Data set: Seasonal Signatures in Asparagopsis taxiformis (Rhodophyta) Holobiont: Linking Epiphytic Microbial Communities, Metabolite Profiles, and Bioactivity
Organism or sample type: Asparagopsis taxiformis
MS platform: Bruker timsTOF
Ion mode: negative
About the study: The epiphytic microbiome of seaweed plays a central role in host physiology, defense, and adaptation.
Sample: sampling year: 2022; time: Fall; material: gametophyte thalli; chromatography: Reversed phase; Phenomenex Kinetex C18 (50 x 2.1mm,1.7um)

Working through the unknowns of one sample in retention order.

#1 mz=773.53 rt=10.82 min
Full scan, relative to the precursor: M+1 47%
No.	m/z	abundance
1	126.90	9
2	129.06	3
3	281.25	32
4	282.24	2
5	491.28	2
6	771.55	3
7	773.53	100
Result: Best ion formula, uncertain: C42H78O10P-. A better scan would help confirm this.

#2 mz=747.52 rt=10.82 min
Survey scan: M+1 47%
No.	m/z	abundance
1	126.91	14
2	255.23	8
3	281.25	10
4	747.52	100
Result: Ion formula C40H76O10P-; adduct and structure open. A better scan would help confirm this.

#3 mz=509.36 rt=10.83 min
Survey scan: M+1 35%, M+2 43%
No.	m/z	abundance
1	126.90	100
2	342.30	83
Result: Best ion formula, uncertain: C33H49O4-. A better scan would help confirm this.

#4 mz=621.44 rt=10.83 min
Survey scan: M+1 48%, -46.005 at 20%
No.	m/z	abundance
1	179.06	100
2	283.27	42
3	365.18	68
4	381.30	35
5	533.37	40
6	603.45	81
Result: Best ion formula, uncertain: C36H61O8-. A better scan would help confirm this.

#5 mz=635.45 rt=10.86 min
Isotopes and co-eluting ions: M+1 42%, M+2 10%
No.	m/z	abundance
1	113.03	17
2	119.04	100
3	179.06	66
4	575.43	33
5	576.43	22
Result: [M+CH3COO]- of C35H60O6; probably Daucosterol, CCC(CCC(C)C1CCC2C3CC=C4CC(OC5OC(CO)C(O)C(O)C5O)CCC4(C)C3CCC12C)C(C)C or a near isomer. A better scan would help confirm this. (p = 0.86).
Ranked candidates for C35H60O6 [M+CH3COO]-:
  Daucosterol, CCC(CCC(C)C1CCC2C3CC=C4CC(OC5OC(CO)C(O)C(O)C5O)CCC4(C)C3CCC12C)C(C)C, p=0.46
  CCC(CCC(C)C1CCC2C1CCC1C3(C)CCC(OC4OC(CO)C(O)C(O)C4O)CC3=CCC21C)C(C)C, p=0.04
  CCC(CCC(C)C1CCC2C3CC=C4CC(OC5OC(CO)C(O)C(O)C5O)CCC4(C)C3CC(C)C12)C(C)C, p=0.04
  something else, p=0.46

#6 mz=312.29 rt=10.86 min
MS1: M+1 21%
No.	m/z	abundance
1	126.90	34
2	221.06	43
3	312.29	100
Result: Ion formula C19H38NO2-; adduct and structure open. A better scan would help confirm this.

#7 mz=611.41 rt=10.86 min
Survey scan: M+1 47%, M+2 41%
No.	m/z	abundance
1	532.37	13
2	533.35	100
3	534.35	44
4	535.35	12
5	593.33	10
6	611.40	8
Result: Ion formula C35H60ClO6-; adduct and structure open. This ion alone may not settle the call.

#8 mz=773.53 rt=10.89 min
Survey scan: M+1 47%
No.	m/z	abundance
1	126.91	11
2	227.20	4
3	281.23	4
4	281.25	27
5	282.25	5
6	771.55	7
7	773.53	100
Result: Best ion formula, uncertain: C42H78O10P-. A better scan would help confirm this.

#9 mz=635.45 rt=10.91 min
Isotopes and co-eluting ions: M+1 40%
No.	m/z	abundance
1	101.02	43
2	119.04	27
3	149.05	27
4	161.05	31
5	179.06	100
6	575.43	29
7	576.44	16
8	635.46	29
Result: [M+CH3COO]- of C35H60O6; probably Daucosterol, CCC(CCC(C)C1CCC2C3CC=C4CC(OC5OC(CO)C(O)C(O)C5O)CCC4(C)C3CCC12C)C(C)C or a near isomer. A better scan would help confirm this. (p = 0.86).
Ranked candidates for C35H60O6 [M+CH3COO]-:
  Daucosterol, CCC(CCC(C)C1CCC2C3CC=C4CC(OC5OC(CO)C(O)C(O)C5O)CCC4(C)C3CCC12C)C(C)C, p=0.46
  CCC(CCC(C)C1CCC2C1CCC1C3(C)CCC(OC4OC(CO)C(O)C(O)C4O)CC3=CCC21C)C(C)C, p=0.04
  CCC(CCC(C)C1CCC2C3CC=C4CC(OC5OC(CO)C(O)C(O)C5O)CCC4(C)C3CC(C)C12)C(C)C, p=0.04
  something else, p=0.46

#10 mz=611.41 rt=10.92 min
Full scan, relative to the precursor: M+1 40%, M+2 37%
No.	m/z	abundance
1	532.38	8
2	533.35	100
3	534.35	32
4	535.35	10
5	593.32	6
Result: Ion formula C35H60ClO6-; adduct and structure open. This ion alone may not settle the call.

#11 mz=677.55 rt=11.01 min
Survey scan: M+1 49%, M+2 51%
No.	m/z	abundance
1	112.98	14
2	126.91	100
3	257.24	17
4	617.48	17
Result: Reads as inorganic or metal-containing ion. A better scan would help confirm this. (p = 0.78)

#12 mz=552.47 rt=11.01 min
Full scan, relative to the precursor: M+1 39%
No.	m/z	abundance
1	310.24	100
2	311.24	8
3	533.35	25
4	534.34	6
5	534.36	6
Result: Tentatively CC(C)CCCCCCCCCCCC(=O)OC(CCCCCCCCCCC(C)C)CC(=O)NCC(=O)O or a related isomer (C33H63NO5, [M-H]-). A better scan would help confirm this. (p = 0.51).
Ranked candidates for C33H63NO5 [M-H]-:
  Topostin B-553, CCCCCCCCCCCCCC(CC(=O)NCC(=O)O)OC(=O)CCCCCCCCCCCC(C)C, p=0.07
  NAGly 15:0/16:0, CCCCCCCCCCCCCCC(=O)OC(CCCCCCCC)CCCCCCC(=O)NCC(=O)O, p=0.06
  CC(C)CCCCCCCCCCCC(=O)OC(CCCCCCCCCCC(C)C)CC(=O)NCC(=O)O, p=0.05
  something else, p=0.82

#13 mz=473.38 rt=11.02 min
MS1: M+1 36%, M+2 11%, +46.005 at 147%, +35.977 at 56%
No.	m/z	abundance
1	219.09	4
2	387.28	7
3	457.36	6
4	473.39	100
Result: Best ion formula, uncertain: C27H53O6-. This ion alone may not settle the call.

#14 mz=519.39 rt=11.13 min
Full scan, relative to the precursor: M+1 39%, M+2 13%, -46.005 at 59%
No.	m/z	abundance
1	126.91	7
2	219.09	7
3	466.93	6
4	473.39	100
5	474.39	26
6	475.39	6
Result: Best ion formula, uncertain: C28H55O8-. A better scan would help confirm this. (p = 0.80)

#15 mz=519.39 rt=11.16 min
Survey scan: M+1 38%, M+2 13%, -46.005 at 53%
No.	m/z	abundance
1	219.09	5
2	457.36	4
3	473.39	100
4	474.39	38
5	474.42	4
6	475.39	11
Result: Best ion formula, uncertain: C28H55O8-. A better scan would help confirm this. (p = 0.80)
